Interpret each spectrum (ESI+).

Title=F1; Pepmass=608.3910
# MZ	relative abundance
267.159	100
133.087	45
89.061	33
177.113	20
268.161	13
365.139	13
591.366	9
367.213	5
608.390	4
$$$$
[M+NH4]+ of C26H54O14; best candidate, uncertain: HO-PEG13-OH, OCCOCCOCCOCCOCCOCCOCCOCCOCCOCCOCCOCCOCCO. Likely class: Organooxygen compounds. tR 3.4 min.
Fragment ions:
89.061 C4H9O2+
133.087 C6H13O3+
177.113 C8H17O4+
267.159 C15H23O4+
591.366 C26H55O14+ (NH3 lost)
608.390 precursor
Candidates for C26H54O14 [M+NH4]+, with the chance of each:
HO-PEG13-OH, OCCOCCOCCOCCOCCOCCOCCOCCOCCOCCOCCOCCOCCO 0.61
not listed 0.39

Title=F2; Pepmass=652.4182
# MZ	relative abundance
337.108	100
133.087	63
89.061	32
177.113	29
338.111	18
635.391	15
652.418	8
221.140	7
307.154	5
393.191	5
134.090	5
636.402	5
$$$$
Ion formula probably C28H62NO15+. A better scan would help confirm this. tR 3.5 min.
Fragment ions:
89.061 C4H9O2+
133.087 C6H13O3+
177.113 C8H17O4+
221.140 C10H21O5+
307.154 C17H23O5+
635.391 C28H59O15+ (NH3 lost)
652.418 precursor

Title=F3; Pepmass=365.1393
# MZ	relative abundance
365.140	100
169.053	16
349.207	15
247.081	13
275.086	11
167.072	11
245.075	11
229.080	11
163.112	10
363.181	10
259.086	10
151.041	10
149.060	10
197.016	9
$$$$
Ion formula probably C20H22NaO5+. A better scan would help confirm this. tR 3.5 min.

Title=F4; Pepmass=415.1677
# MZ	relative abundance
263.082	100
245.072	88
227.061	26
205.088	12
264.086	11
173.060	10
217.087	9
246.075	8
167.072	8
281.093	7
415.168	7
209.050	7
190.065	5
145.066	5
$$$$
Reads as metal adduct ion. tR 3.5 min.

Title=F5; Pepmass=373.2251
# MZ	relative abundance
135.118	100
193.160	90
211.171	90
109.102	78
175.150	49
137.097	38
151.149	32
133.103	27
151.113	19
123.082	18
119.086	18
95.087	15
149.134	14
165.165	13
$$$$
Likely formula C19H32O7 ([M+H]+, ion C19H33O7+). Likely class: Fatty Acyls. tR 3.6 min.
Fragment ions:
95.087 C7H11+
109.102 C8H13+
119.086 C9H11+
123.082 C8H11O+
133.103 C10H13+
135.118 C10H15+
137.097 C9H13O+
149.134 C11H17+
151.113 C10H15O+
151.149 C11H19+
165.165 C12H21+
175.150 C13H19+
193.160 C13H21O+
211.171 C13H23O2+
Candidates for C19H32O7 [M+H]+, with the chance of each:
CC1=CC(=O)CC(C)(C)C1CCC(C)OC1OC(CO)C(O)C(O)C1O 0.12
not listed 0.88

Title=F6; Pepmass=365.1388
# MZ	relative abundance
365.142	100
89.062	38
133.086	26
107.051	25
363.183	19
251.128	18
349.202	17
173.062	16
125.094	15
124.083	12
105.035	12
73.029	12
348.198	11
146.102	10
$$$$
[M+Na]+ of C20H22O5; best candidate, uncertain: Di(propylene glycol) dibenzoate, CC(COCC(C)OC(=O)c1ccccc1)OC(=O)c1ccccc1. A better scan would help confirm this. tR 3.6 min.
Fragment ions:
73.029 C3H5O2+
105.035 C7H5O+
107.051 C7H7O+
125.094 C6H14NaO+
Candidates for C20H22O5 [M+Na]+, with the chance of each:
Di(propylene glycol) dibenzoate, CC(COCC(C)OC(=O)c1ccccc1)OC(=O)c1ccccc1 0.61
2-(2-benzoyloxypropoxy)propyl benzoate, CC(COC(=O)c1ccccc1)OCC(C)OC(=O)c1ccccc1 0.07
not listed 0.32

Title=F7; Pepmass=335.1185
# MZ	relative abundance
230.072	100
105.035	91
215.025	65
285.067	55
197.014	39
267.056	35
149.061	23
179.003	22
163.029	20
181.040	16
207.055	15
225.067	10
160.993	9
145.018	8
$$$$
Mass differences fit C5H8 to 267.056. Candidate ion formulas, none certain: C15H19N4O3S+ (97% of fragment height). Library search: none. tR 3.7 min.

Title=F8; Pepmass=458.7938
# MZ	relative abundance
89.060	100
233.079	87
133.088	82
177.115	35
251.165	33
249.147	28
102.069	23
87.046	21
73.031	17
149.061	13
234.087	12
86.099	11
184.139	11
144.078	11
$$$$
By mass alone: 89.060 C4H9O2+, 87.046 C4H7O2+. No formula scored well. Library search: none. tR 3.8 min.

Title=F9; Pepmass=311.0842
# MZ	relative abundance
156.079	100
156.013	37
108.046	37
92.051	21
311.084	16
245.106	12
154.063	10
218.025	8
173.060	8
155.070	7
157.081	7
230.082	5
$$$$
[M+H]+ of C12H14N4O4S; best candidate, uncertain: Sulfadimethoxine, COc1cc(NS(=O)(=O)c2ccc(N)cc2)nc(OC)n1. Likely class: Benzene and substituted derivatives. A better scan would help confirm this. tR 3.9 min.
Fragment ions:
92.051 C6H6N+
108.046 C6H6NO+
154.063 C6H8N3O2+
155.070 C8H11O3+
156.013 C6H6NO2S+
218.025 C6H8N3O4S+ (C6H7N lost)
245.106 C12H13N4O2+ (H2O2S lost)
311.084 precursor
Candidates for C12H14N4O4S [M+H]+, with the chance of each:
Sulfadimethoxine, COc1cc(NS(=O)(=O)c2ccc(N)cc2)nc(OC)n1 0.64
sulphamoprine, COc1cc(OC)nc(NS(=O)(=O)c2ccc(N)cc2)n1 0.07
Sulfadoxine, COc1ncnc(NS(=O)(=O)c2ccc(N)cc2)c1OC 0.04
not listed 0.25

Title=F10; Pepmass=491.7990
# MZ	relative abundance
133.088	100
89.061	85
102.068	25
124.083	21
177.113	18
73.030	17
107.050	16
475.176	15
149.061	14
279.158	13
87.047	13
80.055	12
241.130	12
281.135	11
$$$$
By mass alone: 89.061 C4H9O2+, 73.030 C3H5O2+. No formula scored well. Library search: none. tR 3.9 min.

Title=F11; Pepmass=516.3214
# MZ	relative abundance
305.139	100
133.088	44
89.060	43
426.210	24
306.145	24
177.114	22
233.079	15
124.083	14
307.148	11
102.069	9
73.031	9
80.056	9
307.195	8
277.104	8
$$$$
Ion formula probably C26H46NO9+. A better scan would help confirm this. Some main peaks are unassigned, so the spectrum may be mixed. tR 4.0 min.

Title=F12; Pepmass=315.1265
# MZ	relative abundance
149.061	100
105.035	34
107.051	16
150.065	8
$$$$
[M+H]+ of C18H18O5; probably Diethylene glycol dibenzoate, O=C(OCCOCCOC(=O)c1ccccc1)c1ccccc1 or a near isomer. tR 4.0 min.
Fragment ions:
105.035 C7H5O+
107.051 C7H7O+
149.061 C9H9O2+
Candidates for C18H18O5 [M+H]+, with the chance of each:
Diethylene glycol dibenzoate, O=C(OCCOCCOC(=O)c1ccccc1)c1ccccc1 0.48
not listed 0.52

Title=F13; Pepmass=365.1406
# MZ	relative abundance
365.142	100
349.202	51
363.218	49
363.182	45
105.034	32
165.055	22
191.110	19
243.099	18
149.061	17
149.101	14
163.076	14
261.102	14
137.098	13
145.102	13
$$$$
Ion formula probably C20H22NaO5+. A better scan would help confirm this. tR 4.0 min.

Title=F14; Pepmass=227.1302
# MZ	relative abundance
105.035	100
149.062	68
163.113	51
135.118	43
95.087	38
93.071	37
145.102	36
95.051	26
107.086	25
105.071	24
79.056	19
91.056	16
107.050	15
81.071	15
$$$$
Likely formula C12H18O4 ([M+H]+, ion C12H19O4+). A better scan would help confirm this. tR 4.1 min.
Fragment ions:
79.056 C6H7+
81.071 C6H9+
91.056 C7H7+
93.071 C7H9+
95.051 C6H7O+
95.087 C7H11+
105.035 C7H5O+
105.071 C8H9+
107.050 C7H7O+
107.086 C8H11+
135.118 C10H15+ (C2H4O4 lost)
145.102 C11H13+ (CH6O4 lost)
149.062 C9H9O2+ (C3H10O2 lost)
163.113 C11H15O+ (CH2O2 + H2O lost)

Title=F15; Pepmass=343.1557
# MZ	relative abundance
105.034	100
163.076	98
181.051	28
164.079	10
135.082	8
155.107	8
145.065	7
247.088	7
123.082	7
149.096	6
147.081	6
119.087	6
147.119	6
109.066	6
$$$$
Tentatively Di(propylene glycol) dibenzoate, CC(COCC(C)OC(=O)c1ccccc1)OC(=O)c1ccccc1 or a related isomer (C20H22O5, [M+H]+). Likely class: Benzene and substituted derivatives. tR 4.2 min.
Fragment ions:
105.034 C7H5O+
109.066 C7H9O+
119.087 C9H11+
123.082 C8H11O+
135.082 C9H11O+
145.065 C10H9O+
147.081 C10H11O+
149.096 C10H13O+
155.107 C9H15O2+
163.076 C10H11O2+
181.051 C9H9O4+
Candidates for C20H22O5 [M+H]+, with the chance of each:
Di(propylene glycol) dibenzoate, CC(COCC(C)OC(=O)c1ccccc1)OC(=O)c1ccccc1 0.43
2-(2-benzoyloxypropoxy)propyl benzoate, CC(COC(=O)c1ccccc1)OCC(C)OC(=O)c1ccccc1 0.06
3-(2-benzoyloxypropoxy)propyl benzoate, CC(COCCCOC(=O)c1ccccc1)OC(=O)c1ccccc1 0.03
not listed 0.48

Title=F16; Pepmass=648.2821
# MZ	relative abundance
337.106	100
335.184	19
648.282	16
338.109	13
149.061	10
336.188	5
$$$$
Candidate ion formulas, none certain: C36H42NO10+ (97% of fragment height). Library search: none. tR 4.3 min.

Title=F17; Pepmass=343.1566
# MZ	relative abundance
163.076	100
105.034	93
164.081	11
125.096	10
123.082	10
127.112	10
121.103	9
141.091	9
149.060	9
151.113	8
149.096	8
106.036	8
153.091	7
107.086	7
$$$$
[M+H]+ of C20H22O5; probably Di(propylene glycol) dibenzoate, CC(COCC(C)OC(=O)c1ccccc1)OC(=O)c1ccccc1 or a near isomer. tR 4.3 min.
Fragment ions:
105.034 C7H5O+
107.086 C8H11+
121.103 C9H13+
123.082 C8H11O+
125.096 C8H13O+
127.112 C8H15O+
141.091 C8H13O2+
149.060 C9H9O2+
149.096 C10H13O+
151.113 C10H15O+
153.091 C9H13O2+
163.076 C10H11O2+
Candidates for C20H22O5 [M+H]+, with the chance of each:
Di(propylene glycol) dibenzoate, CC(COCC(C)OC(=O)c1ccccc1)OC(=O)c1ccccc1 0.43
2-(2-benzoyloxypropoxy)propyl benzoate, CC(COC(=O)c1ccccc1)OCC(C)OC(=O)c1ccccc1 0.18
3-(3-benzoyloxypropoxy)propyl benzoate, O=C(OCCCOCCCOC(=O)c1ccccc1)c1ccccc1 0.09
3-(2-benzoyloxypropoxy)propyl benzoate, CC(COCCCOC(=O)c1ccccc1)OC(=O)c1ccccc1 0.03
not listed 0.27

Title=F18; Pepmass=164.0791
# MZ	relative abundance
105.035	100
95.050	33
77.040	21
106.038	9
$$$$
Ion formula C10H11O2+; adduct and structure open. The selected precursor is its M+1 isotope peak. tR 4.4 min.

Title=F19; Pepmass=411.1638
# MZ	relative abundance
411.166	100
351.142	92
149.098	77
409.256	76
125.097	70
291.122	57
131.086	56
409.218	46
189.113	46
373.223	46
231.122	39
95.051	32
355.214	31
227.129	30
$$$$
Likely formula C18H28O9 ([M+Na]+, ion C18H28NaO9+). A better scan would help confirm this. tR 4.4 min.
Fragment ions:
95.051 C6H7O+
125.097 C8H13O+
131.086 C10H11+
149.098 C10H13O+
189.113 C9H17O4+
351.142 C16H24NaO7+ (C2H4O2 lost)
411.166 precursor

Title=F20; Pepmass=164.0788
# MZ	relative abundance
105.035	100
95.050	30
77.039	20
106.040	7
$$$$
Ion formula C10H11O2+; adduct and structure open. The selected precursor is its M+1 isotope peak. tR 4.5 min.

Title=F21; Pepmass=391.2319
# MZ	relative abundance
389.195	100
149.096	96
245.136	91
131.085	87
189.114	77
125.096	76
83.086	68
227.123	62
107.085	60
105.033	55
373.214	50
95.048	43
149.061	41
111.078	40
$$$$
Ion formula probably C19H35O8+. A better scan would help confirm this. tR 4.5 min.
Fragment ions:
83.086 C6H11+
95.048 C6H7O+
105.033 C7H5O+
107.085 C8H11+
125.096 C8H13O+
131.085 C10H11+
149.061 C9H9O2+
149.096 C10H13O+
189.114 C9H17O4+

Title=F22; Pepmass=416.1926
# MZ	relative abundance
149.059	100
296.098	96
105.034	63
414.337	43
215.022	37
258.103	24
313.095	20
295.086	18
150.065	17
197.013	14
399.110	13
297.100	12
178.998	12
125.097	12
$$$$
Ion formula probably C19H30NO9+. tR 4.5 min.
Fragment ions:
105.034 C7H5O+
125.097 C8H13O+
149.059 C9H9O2+
296.098 C10H18NO9+

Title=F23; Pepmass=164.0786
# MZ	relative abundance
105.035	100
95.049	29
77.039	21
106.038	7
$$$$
Likely formula C10H10O2 ([M+H]+, ion C10H11O2+). The selected precursor is its M+1 isotope peak. tR 4.6 min.

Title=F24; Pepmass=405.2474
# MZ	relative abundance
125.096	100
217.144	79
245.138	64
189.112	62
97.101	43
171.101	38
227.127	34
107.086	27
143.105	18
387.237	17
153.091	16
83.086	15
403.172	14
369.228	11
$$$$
Ion formula probably C20H37O8+. tR 4.7 min.
Fragment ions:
83.086 C6H11+
97.101 C7H13+
107.086 C8H11+
125.096 C8H13O+
143.105 C8H15O2+
153.091 C9H13O2+
171.101 C9H15O3+
189.112 C9H17O4+
217.144 C11H21O4+
227.127 C12H19O4+
245.138 C12H21O5+
369.228 C20H33O6+ (2 H2O lost)
387.237 C20H35O7+ (H2O lost)

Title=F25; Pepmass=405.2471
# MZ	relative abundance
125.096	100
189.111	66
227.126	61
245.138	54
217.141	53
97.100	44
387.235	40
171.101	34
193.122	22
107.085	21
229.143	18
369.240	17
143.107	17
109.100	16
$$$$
Ion formula probably C20H37O8+. tR 4.7 min.
Fragment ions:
97.100 C7H13+
107.085 C8H11+
109.100 C8H13+
125.096 C8H13O+
143.107 C8H15O2+
171.101 C9H15O3+
189.111 C9H17O4+
193.122 C12H17O2+
227.126 C12H19O4+
229.143 C12H21O4+
245.138 C12H21O5+
387.235 C20H35O7+ (H2O lost)

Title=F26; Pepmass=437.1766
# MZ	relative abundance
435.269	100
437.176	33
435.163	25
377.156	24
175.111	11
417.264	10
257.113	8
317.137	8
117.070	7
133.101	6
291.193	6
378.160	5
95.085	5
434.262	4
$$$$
Ion formula probably C20H30NaO9+. tR 4.7 min.

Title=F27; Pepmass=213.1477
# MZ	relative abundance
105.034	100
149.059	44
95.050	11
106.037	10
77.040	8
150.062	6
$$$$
Ion formula C12H21O3+; adduct and structure open. A better scan would help confirm this. tR 4.7 min.
Fragment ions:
77.040 C6H5+
95.050 C6H7O+
105.034 C7H5O+

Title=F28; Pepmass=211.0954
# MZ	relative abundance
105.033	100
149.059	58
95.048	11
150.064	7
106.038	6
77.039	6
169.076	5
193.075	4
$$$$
Likely 2-(2-Hydroxyethoxy)ethyl benzoate, O=C(OCCOCCO)c1ccccc1 (C11H14O4, [M+H]+). Likely class: Benzene and substituted derivatives. tR 4.8 min.
Fragment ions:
77.039 C6H5+ phenyl
95.048 C6H7O+
105.033 C7H5O+ benzoyl
149.059 C9H9O2+ (C2H6O2 lost)
Candidates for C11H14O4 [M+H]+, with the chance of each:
2-(2-Hydroxyethoxy)ethyl benzoate, O=C(OCCOCCO)c1ccccc1 0.75
not listed 0.25

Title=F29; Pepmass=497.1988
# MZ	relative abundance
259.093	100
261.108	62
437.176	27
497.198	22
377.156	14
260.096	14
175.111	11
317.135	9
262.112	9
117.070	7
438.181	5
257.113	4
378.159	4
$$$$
Ion formula probably C22H34NaO11+. A better scan would help confirm this. tR 4.8 min.
Fragment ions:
117.070 C9H9+
257.113 C14H18NaO3+
259.093 C13H16NaO4+
261.108 C13H18NaO4+
317.135 C16H22NaO5+
437.176 C20H30NaO9+ (C2H4O2 lost)
497.198 precursor

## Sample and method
Sample origin: Homo sapiens
Mass spectrometer: maXis
Preparation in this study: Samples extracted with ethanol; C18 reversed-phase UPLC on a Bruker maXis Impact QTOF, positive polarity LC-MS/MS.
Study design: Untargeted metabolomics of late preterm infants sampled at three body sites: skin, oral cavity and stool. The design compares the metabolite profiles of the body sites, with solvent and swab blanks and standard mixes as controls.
Method: C18 RP-UPLC maXis Impact positive mode
Clinical group: healthy late preterm infant
Material: feces
